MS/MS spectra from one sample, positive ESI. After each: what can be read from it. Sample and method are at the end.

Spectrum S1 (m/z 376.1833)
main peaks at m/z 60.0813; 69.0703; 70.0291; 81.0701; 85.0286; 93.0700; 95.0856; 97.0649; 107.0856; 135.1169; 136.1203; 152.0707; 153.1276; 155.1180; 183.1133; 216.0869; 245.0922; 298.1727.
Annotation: Low-mass fragments fit 153.1276 C10H17O+, 135.1169 C10H15+, 107.0856 C8H11+, 95.0856 C7H11+, 93.0700 C7H9+, 85.0286 C4H5O2+, 81.0701 C6H9+, 70.0291 C3H4NO+, 69.0703 C5H9+, 60.0813 C3H10N+. Observed at 2.9 min.

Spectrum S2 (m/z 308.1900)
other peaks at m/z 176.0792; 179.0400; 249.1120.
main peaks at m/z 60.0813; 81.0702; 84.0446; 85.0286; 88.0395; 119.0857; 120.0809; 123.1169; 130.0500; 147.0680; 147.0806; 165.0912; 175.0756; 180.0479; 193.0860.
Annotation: Low-mass fragments fit 123.1169 C9H15+, 120.0809 C8H10N+, 119.0857 C9H11+, 88.0395 C3H6NO2+, 85.0286 C4H5O2+, 84.0446 C4H6NO+, 81.0702 C6H9+, 60.0813 C3H10N+. Candidate ion formulas, none certain: C14H30NO4S+ (73% of fragment height). Observed at 2.9 min.

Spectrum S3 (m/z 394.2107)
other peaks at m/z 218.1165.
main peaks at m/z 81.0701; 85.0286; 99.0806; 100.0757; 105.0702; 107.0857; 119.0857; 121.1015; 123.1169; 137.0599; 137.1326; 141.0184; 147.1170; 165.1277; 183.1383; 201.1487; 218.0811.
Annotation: Low-mass fragments fit 165.1277 C11H17O+, 147.1170 C11H15+, 137.1326 C10H17+, 123.1169 C9H15+, 121.1015 C9H13+, 119.0857 C9H11+, 107.0857 C8H11+, 105.0702 C8H9+, 99.0806 C6H11O+, 85.0286 C4H5O2+, 81.0701 C6H9+. Observed at 2.9 min.

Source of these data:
Sample origin: Homo sapiens
Mass spectrometer: Q Exactive
Study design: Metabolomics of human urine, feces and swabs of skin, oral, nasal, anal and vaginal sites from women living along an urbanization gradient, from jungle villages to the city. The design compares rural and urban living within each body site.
Clinical group: healthy
Method: C18 positive ESI, Q Exactive
Extract: methanol
Material: urine
Title: Amerindians UrbanizationGradient
